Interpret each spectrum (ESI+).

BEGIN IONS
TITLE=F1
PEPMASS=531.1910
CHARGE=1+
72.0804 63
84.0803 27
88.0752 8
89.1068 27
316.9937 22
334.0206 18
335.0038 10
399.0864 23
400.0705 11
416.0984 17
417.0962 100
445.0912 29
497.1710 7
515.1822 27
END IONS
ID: By mass alone: 89.1068 C4H13N2+, 88.0752 C4H10NO+, 84.0803 C5H10N+, 72.0804 C4H10N+. Possible markers: 84.0803 (lysine or pipecolate immonium). tR 4.4 min.

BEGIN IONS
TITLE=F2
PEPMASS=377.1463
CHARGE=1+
70.0652 10 C4H8N+
175.0869 4
186.1029 11 C11H12N3+
214.0977 9 C12H12N3O+
217.0976 14 C12H13N2O2+
228.0898 9
229.0977 39 C13H13N2O2+
239.0820 6 C14H11N2O2+
244.0958 23 C14H14NO3+
257.1033 100 C13H13N4O2+ (piece *Cn1c2nc(=O)[nH]c(=O)c-2nc2cc(C)c(C)cc21)
282.0880 9 C15H12N3O3+
300.0985 10 C15H14N3O4+
317.1144 6 C16H17N2O5+
360.1195 25 C17H18N3O6+
END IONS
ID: [M+H]+ of C17H20N4O6, probably Riboflavin, Cc1cc2nc3c(=O)[nH]c(=O)nc-3n(CC(O)C(O)C(O)CO)c2cc1C. tR 4.6 min.
Structure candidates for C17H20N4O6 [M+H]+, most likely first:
- 0.82 Riboflavin, Cc1cc2nc3c(=O)[nH]c(=O)nc-3n(CC(O)C(O)C(O)CO)c2cc1C
- 0.18 not listed

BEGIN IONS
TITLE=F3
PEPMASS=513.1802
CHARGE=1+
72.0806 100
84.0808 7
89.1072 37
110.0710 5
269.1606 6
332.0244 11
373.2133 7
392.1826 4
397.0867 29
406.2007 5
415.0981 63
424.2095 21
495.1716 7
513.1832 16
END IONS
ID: By mass alone: 110.0710 C5H8N3+, 89.1072 C4H13N2+, 84.0808 C5H10N+, 72.0806 C4H10N+. tR 4.4 min.

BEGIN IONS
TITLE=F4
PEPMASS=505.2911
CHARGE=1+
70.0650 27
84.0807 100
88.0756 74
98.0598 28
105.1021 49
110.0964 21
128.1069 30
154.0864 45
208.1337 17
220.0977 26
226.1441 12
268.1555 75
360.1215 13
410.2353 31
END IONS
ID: By mass alone: 154.0864 C8H12NO2+, 128.1069 C7H14NO+, 110.0964 C7H12N+, 105.1021 C4H13N2O+, 98.0598 C5H8NO+, 88.0756 C4H10NO+, 84.0807 C5H10N+, 70.0650 C4H8N+. Possible markers: 84.0807 (lysine or pipecolate immonium), 70.0650 (proline immonium). tR 4.6 min.

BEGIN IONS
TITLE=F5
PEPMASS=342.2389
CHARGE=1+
69.0699 5 C5H9+
70.0650 8 C4H8N+
72.0806 21 C4H10N+
84.0807 20 C5H10N+
86.0963 11 C5H12N+
98.0602 3
116.0708 3
137.0239 3
140.1435 100 C9H18N+
183.1498 13 C10H19N2O+
197.1652 17 C11H21N2O+
216.0447 3
225.1609 9
229.1556 40 C11H21N2O3+
END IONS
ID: C17H32N3O4+; most likely C17H31N3O4 as [M+H]+. No structure assigned. tR 4.7 min.

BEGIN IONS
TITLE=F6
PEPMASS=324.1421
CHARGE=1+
98.0600 100 C5H8NO+
99.0440 45 C5H7O2+
99.0803 22 C6H11O+
126.0913 84 C7H12NO+
127.0753 15 C7H11O2+
150.0913 23 C9H12NO+
166.0838 31 C7H13NNaO2+
178.1227 42 C11H16NO+
194.0787 12 C8H13NNaO3+
206.1174 23 C12H16NO2+
224.1282 33 C12H18NO3+
242.1387 95 C12H20NO4+
264.1205 72 C12H19NNaO4+
324.1413 96 C14H23NNaO6+ precursor
END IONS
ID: Ion formula probably C14H23NNaO6+. tR 4.4 min.

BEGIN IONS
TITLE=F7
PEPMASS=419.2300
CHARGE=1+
74.0600 23 C3H8NO+
84.0443 9 C4H6NO+
84.0807 9 C5H10N+
85.0396 37 C3H5N2O+
101.0709 7 C4H9N2O+
129.0658 76 C5H9N2O2+
130.0651 12 C9H8N+
132.0808 62 C9H10N+
159.0917 38 C10H11N2+
170.0599 8 C11H8NO+
187.0867 58 C11H11N2O+
260.1393 100 C14H18N3O2+
288.1345 42 C15H18N3O3+
301.1549 13 C17H21N2O3+
END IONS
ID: [M+H]+ of C21H30N4O5; a weak lead is CCC(C)C(NC(=O)C(Cc1c[nH]c2ccccc12)NC(=O)C(N)C(C)O)C(=O)O or something close to it. tR 4.7 min.

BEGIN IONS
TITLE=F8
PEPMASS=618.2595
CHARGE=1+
116.0704 9 C5H10NO2+
167.0814 8 C8H11N2O2+
195.0763 9 C9H11N2O3+
217.1337 100 C13H17N2O+
218.1369 38
219.1398 14
245.1288 21 C14H17N2O2+
259.0749 9
260.0778 8 C11H10N5O3+
261.0725 14
360.1920 13
362.1979 8
477.2023 17
505.1971 9 C28H29N2O7+
END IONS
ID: C29H40N5O8S+; most likely C29H39N5O8S as [M+H]+. No structure assigned. Class: Polypeptides. This scan alone may not settle the call. tR 4.4 min.
Structure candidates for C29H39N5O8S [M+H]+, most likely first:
- 0.10 CS(=O)CCC(NC(=O)C1CCC(=O)N1)C(=O)N1CCCC1C(=O)NC(Cc1ccccc1)C(=O)N1CCCC1C(=O)O (in silico)
- 0.90 not listed

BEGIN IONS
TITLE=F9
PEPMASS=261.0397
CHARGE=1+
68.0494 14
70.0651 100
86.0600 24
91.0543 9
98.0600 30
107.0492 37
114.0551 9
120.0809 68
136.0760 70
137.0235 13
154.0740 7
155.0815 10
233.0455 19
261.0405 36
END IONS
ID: By mass alone: 114.0551 C5H8NO2+, 107.0492 C7H7O+, 98.0600 C5H8NO+, 91.0543 C7H7+, 86.0600 C4H8NO+, 70.0651 C4H8N+, 68.0494 C4H6N+. Possible markers: 70.0651 (proline immonium). tR 4.5 min.

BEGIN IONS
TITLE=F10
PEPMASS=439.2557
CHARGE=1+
70.0650 23 C4H8N+
72.0807 54 C4H10N+
86.0963 6 C5H12N+
116.0706 100 C5H10NO2+
197.1288 7 C10H17N2O2+
215.1396 5 C10H19N2O3+
END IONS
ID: C21H35N4O6+; most likely C21H34N4O6 as [M+H]+. No structure assigned. tR 4.5 min.

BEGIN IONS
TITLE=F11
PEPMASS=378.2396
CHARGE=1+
69.0696 5 C5H9+
70.0649 2
72.0805 60 C4H10N+
86.0961 100 C5H12N+
98.0597 5 C5H8NO+
120.0805 67 C8H10N+
166.0857 4 C9H12NO2+
185.1648 49 C10H21N2O+
213.1596 7 C11H21N2O2+
219.1495 15 C13H19N2O+
233.1650 7 C14H21N2O+
279.1684 3
318.2064 3
END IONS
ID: [M+H]+ of C20H31N3O4; a weak lead is Val-Ile-Phe, CCC(C)C(NC(=O)C(N)C(C)C)C(=O)NC(Cc1ccccc1)C(=O)O or something close to it. tR 4.5 min.
Structure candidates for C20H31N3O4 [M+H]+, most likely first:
- 0.19 Val-Leu-Phe, CC(C)CC(NC(=O)C(N)C(C)C)C(=O)NC(Cc1ccccc1)C(=O)O
- 0.08 Val-Ile-Phe, CCC(C)C(NC(=O)C(N)C(C)C)C(=O)NC(Cc1ccccc1)C(=O)O
- 0.73 not listed

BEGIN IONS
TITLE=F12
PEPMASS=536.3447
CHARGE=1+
86.0963 36 C5H12N+
98.0599 94 C5H8NO+
126.0550 63 C6H8NO2+
167.1182 21 C9H15N2O+
183.1495 99 C10H19N2O+
195.1131 30 C10H15N2O2+
211.1446 73 C11H19N2O2+
245.1868 23 C12H25N2O3+
308.1977 26 C16H26N3O3+
326.2078 20 C16H28N3O4+
342.2398 65
386.1518 26
439.2938 100
536.3463 59 C27H46N5O6+ precursor
END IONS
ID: C27H46N5O6+; most likely C27H45N5O6 as [M+H]+. No structure assigned. This scan alone may not settle the call. tR 4.7 min.

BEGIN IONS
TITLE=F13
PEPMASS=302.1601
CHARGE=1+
74.0234 19 C2H4NO2+
86.0961 20 C5H12N+
98.0598 100 C5H8NO+
99.0438 44 C5H7O2+
99.0802 22 C6H11O+
126.0911 75 C7H12NO+
130.0649 28 C9H8N+
131.0683 25
144.0806 60 C10H10N+
145.0840 83
171.0633 26
178.1226 28 C11H16NO+
224.1283 18 C12H18NO3+
242.1389 47 C12H20NO4+
END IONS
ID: C14H24NO6+; most likely C14H23NO6 as [M+H]+. No structure assigned. tR 4.4 min.

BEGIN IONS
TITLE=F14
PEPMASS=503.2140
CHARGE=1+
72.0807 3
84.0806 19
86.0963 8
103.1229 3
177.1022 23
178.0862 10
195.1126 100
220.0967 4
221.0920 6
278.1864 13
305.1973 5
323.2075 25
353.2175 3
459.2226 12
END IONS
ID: Precursor loses CO2 to 459.2226. By mass alone: 86.0963 C5H12N+, 84.0806 C5H10N+. Possible markers: 84.0806 (lysine or pipecolate immonium). Ranked ion formulas (unconfirmed): C24H31N4O8+ 0.25. tR 4.6 min.

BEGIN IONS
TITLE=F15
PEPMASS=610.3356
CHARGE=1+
110.0711 31 C5H8N3+
214.0976 33 C12H12N3O+
223.1551 13 C11H19N4O+
232.1079 20 C12H14N3O2+
241.1085 22 C13H13N4O+
251.1502 21 C12H19N4O2+
252.0766 10 C14H10N3O2+
259.1190 100 C13H15N4O2+
270.0875 35 C14H12N3O3+
287.1142 19 C14H15N4O3+
372.2033 44 C19H26N5O3+
383.1716 10 C20H23N4O4+
400.1980 70 C20H26N5O4+
610.3323 23 C31H44N7O6+ precursor
END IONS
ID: C31H44N7O6+; most likely C31H43N7O6 as [M+H]+. No structure assigned. tR 4.5 min.

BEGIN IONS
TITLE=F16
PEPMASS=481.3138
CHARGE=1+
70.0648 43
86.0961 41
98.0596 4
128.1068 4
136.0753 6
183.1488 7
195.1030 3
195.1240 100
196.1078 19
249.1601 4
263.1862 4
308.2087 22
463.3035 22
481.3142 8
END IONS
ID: Precursor loses H2O to 463.3035. By mass alone: 86.0961 C5H12N+, 70.0648 C4H8N+. Possible markers: 86.0961 (leucine or isoleucine immonium), 70.0648 (proline immonium). tR 4.7 min.

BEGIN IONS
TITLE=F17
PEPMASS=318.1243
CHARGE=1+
91.0538 2 C7H7+
98.0598 7 C5H8NO+
130.0648 4 C9H8N+
144.0806 7 C10H10N+
145.1015 3
154.0655 2 C11H8N+
159.0916 3 C10H11N2+
171.0914 28 C11H11N2+
179.9267 2
181.0755 5 C12H9N2+
182.0837 15 C12H10N2+•
199.0870 2 C12H11N2O+
274.1325 3 C18H16N3+
318.1238 100 C19H16N3O2+ precursor
END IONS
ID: Ion formula probably C19H16N3O2+. tR 4.7 min.

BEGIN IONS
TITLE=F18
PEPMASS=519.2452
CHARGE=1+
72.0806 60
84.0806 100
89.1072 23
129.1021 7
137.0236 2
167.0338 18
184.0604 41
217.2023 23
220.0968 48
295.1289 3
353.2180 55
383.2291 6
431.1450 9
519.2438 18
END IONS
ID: By mass alone: 129.1021 C6H13N2O+, 89.1072 C4H13N2+, 84.0806 C5H10N+, 72.0806 C4H10N+. Possible markers: 84.0806 (lysine or pipecolate immonium). Ranked ion formulas (unconfirmed): C25H35N4O8+ 0.12. tR 4.6 min.

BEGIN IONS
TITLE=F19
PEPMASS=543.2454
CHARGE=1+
84.0803 11 C5H10N+
195.1126 5 C10H15N2O2+
221.0919 46 C11H13N2O3+
253.1546 6 C13H21N2O3+
261.1230 17 C14H17N2O3+
279.0984 4 C13H15N2O5+
279.1339 100 C14H19N2O4+
349.1877 5 C17H25N4O4+
362.2071 17 C19H28N3O4+
389.2182 6
407.2294 32 C20H31N4O5+
407.2820 3
525.2366 4 C27H33N4O7+
543.2441 17 C27H35N4O8+ precursor
END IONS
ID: C27H35N4O8+; most likely C27H34N4O8 as [M+H]+. No structure assigned. tR 4.5 min.

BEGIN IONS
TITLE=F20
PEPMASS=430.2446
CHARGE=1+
81.0697 10 C6H9+
84.0807 5 C5H10N+ tetrahydropyridinium (piperidine type)
86.0958 6 C5H12N+
99.0442 4 C5H7O2+
102.0913 5 C5H12NO+
115.0390 7 C5H7O3+ (piece *C(=O)CCC(=O)OC)
123.1168 30 C9H15+
141.9693 3
159.0655 18 C7H11O4+ (piece *CCOC(=O)CCC(=O)OC)
216.1236 100 C10H18NO4+
225.7812 4
363.3277 3
END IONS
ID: [M+H]+ of C21H35NO8, probably COC(=O)CCC(=O)OCCN1C(C)(C)CC(OC(=O)CCC(=O)OC)CC1(C)C. tR 4.5 min.
Structure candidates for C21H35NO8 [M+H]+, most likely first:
- 0.77 COC(=O)CCC(=O)OCCN1C(C)(C)CC(OC(=O)CCC(=O)OC)CC1(C)C
- 0.23 not listed

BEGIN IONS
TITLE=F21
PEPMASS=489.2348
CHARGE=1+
70.0655 70 C4H8N+
72.0811 100 C4H10N+
73.0846 15
84.0812 79 C5H10N+
85.0846 19
89.1078 24 C4H13N2+
136.0766 16 C8H10NO+
169.1349 37
170.1382 21
197.1304 15
198.1332 12
220.0990 15 C15H12N2+•
221.1018 12 C9H17O6+
327.1779 13 C15H25N3O5+•
END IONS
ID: [M+H]+ of C24H32N4O7; best candidate, uncertain: Cepaciachelin, NCCCCNC(=O)C(CCCCNC(=O)c1cccc(O)c1O)NC(=O)c1cccc(O)c1O. This scan alone may not settle the call. tR 4.7 min.
Structure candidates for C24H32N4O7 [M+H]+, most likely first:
- 0.67 Cepaciachelin, NCCCCNC(=O)C(CCCCNC(=O)c1cccc(O)c1O)NC(=O)c1cccc(O)c1O
- 0.33 not listed

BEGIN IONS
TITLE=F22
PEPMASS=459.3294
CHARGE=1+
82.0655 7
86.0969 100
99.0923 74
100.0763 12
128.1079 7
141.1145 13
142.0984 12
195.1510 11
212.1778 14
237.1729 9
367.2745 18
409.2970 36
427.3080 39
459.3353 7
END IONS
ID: By mass alone: 100.0763 C5H10NO+, 99.0923 C5H11N2+, 86.0969 C5H12N+, 82.0655 C5H8N+. Possible markers: 86.0969 (leucine or isoleucine immonium). tR 4.4 min.

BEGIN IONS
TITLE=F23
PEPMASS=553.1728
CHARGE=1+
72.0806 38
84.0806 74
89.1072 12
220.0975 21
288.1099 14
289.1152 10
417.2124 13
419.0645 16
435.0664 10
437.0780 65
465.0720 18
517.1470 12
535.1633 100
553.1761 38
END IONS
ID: By mass alone: 89.1072 C4H13N2+, 84.0806 C5H10N+, 72.0806 C4H10N+. Possible markers: 84.0806 (lysine or pipecolate immonium). Ranked ion formulas (unconfirmed): C27H26FN4O8+ 0.20. tR 4.4 min.

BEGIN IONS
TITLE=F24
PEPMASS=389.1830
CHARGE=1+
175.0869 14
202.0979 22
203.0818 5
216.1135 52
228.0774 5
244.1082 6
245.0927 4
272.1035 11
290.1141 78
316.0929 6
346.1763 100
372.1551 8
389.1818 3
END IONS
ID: Precursor loses HNCO to 346.1763. Ranked ion formulas (unconfirmed): C19H25N4O5+ 0.84. If right, neutral C19H24N4O5, [M+H]+. Assuming C19H25N4O5+: peaks explained: 372.1551 C19H22N3O5+, 346.1763 C18H24N3O4+, 316.0929 C15H14N3O5+, 290.1141 C14H16N3O4+, 272.1035 C14H14N3O3+, 244.1082 C13H14N3O2+, 228.0774 C12H10N3O2+, 216.1135 C12H14N3O+, 203.0818 C11H11N2O2+, 202.0979 C11H12N3O+, 175.0869 C10H11N2O+. tR 4.7 min.

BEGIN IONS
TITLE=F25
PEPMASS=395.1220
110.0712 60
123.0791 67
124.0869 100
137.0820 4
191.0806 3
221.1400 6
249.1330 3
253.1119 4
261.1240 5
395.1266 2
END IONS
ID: By mass alone: 124.0869 C6H10N3+, 110.0712 C5H8N3+. Possible markers: 110.0712 (histidine immonium). Ranked ion formulas (unconfirmed): C17H23N4O3S2+ 0.14. tR 4.7 min.

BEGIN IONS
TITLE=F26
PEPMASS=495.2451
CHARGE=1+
69.0336 8 C4H5O+
81.0335 6 C5H5O+
99.0439 6 C5H7O2+
134.0815 11 C5H12NO3+
179.0566 36 C7H7N4O2+
248.1646 6 C15H22NO2+
258.0728 5 C9H12N3O6+
275.0991 12 C9H15N4O6+
276.1583 4 C16H22NO3+
301.1150 6 C11H17N4O6+
313.1149 100 C12H17N4O6+
394.1984 6
452.2387 4 C22H34N3O7+
495.2441 85 C23H35N4O8+ precursor
END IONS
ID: Ion formula probably C23H35N4O8+. This scan alone may not settle the call. tR 4.4 min.

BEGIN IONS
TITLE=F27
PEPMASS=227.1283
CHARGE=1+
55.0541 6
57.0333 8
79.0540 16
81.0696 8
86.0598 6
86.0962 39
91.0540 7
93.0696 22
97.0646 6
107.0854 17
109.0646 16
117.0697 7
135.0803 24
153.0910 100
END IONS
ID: By mass alone: 135.0803 C9H11O+, 109.0646 C7H9O+, 107.0854 C8H11+, 97.0646 C6H9O+, 93.0696 C7H9+, 91.0540 C7H7+, 86.0962 C5H12N+, 81.0696 C6H9+, 79.0540 C6H7+, 57.0333 C3H5O+, 55.0541 C4H7+. Possible markers: 86.0962 (leucine or isoleucine immonium). tR 4.5 min.

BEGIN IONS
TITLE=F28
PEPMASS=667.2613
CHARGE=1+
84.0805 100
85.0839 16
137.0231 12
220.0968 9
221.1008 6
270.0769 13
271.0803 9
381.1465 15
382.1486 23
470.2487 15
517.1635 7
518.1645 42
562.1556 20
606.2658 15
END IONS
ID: By mass alone: 84.0805 C5H10N+. Possible markers: 84.0805 (lysine or pipecolate immonium). tR 4.5 min.

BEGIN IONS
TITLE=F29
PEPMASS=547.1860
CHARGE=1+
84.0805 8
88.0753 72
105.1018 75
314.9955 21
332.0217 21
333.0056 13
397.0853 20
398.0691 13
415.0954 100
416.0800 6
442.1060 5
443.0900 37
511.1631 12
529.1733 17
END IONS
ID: Precursor loses H2O to 529.1733, 2 H2O to 511.1631. By mass alone: 105.1018 C4H13N2O+, 88.0753 C4H10NO+, 84.0805 C5H10N+. Ranked ion formulas (unconfirmed): C25H31N4O8S+ 0.17. tR 4.4 min.

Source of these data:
Sample origin: Burkholderia
Mass spectrometer: Orbitrap ID-X
Sample metadata: extract: butanol; method: Orbitrap ID-X LC-MS/MS; medium: M9
Title: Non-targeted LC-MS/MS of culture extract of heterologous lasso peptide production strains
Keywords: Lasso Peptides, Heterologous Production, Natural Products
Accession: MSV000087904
